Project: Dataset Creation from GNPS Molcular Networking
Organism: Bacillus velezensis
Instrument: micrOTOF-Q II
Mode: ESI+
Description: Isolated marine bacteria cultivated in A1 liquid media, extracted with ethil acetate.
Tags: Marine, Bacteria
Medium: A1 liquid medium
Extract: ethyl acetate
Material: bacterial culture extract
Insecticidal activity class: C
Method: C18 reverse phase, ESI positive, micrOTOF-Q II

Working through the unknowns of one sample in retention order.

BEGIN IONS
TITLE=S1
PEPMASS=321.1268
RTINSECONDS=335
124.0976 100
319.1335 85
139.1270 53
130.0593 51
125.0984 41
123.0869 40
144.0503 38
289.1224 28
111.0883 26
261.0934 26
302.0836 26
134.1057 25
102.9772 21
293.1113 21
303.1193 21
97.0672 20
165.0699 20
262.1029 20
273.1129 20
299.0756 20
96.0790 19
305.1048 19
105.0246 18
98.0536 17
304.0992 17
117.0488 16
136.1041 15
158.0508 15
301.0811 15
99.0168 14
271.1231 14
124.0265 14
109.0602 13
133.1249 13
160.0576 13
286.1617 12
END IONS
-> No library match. No formula scored well. Losses from the precursor: NH3 to 304.0992. Low-mass fragments fit 99.0168 C3H3N2O2+.

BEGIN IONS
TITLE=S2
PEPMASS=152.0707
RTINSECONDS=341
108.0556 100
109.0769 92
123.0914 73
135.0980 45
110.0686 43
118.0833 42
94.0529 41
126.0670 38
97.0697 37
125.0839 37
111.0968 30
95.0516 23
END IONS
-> The ion is C8H10NO2+. Some main peaks are unassigned, so the spectrum may be mixed.

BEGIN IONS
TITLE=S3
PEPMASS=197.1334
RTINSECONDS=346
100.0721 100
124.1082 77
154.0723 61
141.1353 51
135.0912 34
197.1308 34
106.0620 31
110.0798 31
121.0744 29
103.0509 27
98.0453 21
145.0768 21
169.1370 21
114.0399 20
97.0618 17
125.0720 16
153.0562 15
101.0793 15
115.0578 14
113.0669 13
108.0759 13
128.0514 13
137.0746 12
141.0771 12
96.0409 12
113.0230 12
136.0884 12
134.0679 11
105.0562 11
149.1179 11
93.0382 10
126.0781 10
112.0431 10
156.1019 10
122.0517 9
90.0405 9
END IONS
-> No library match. No formula scored well. Losses from the precursor: CO to 169.1370.

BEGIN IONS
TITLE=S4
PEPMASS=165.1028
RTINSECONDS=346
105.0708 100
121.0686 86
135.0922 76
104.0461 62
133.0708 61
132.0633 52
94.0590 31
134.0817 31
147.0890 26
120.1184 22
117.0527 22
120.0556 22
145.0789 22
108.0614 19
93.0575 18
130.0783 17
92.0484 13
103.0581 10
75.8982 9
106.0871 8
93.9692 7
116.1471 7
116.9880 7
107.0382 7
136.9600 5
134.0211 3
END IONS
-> Ion C9H13N2O+, likely [M+H]+ of C9H12N2O; structure open. Some main peaks are unassigned, so the spectrum may be mixed.

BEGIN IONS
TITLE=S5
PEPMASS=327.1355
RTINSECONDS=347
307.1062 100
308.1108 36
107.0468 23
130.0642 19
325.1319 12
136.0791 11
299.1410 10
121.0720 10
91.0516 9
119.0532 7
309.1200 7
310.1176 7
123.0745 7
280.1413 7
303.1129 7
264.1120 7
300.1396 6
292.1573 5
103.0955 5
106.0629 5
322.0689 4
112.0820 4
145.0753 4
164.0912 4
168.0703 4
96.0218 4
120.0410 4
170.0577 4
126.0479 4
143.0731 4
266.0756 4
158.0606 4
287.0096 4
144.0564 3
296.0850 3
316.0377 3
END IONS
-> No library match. Tentative formulas, best first: C18H19N2O4+ (65% of fragment height). Losses from the precursor: CO to 299.1410.

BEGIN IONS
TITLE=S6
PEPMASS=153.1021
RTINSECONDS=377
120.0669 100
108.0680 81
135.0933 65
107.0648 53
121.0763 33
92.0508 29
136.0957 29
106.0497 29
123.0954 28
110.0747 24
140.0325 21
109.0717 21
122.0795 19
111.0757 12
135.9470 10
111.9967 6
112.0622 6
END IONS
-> Ion C8H13N2O+, likely [M+H]+ of C8H12N2O; structure open.

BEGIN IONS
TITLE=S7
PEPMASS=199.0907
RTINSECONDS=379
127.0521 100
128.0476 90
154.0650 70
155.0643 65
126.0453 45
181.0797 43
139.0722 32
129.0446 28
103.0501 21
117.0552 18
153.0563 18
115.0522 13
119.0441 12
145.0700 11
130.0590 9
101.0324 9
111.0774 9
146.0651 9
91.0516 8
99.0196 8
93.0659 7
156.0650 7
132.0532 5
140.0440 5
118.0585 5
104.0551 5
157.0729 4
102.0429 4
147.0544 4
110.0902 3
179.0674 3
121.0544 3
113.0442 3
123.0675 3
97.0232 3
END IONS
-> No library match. No formula scored well. Losses from the precursor: H2O to 181.0797.

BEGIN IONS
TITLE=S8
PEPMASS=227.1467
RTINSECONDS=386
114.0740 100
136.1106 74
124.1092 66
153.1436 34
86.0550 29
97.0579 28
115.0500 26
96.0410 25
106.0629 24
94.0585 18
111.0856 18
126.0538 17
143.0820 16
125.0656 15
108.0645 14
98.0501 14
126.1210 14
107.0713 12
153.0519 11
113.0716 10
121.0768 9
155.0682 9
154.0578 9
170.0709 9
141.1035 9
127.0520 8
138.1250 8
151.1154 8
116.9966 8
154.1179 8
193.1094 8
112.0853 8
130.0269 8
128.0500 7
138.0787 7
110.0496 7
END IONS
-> The ion at 114.0740 would be the monomer if this is a proton-bound dimer. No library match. No formula scored well. Losses from the precursor: C2H2O3 to 153.1436.
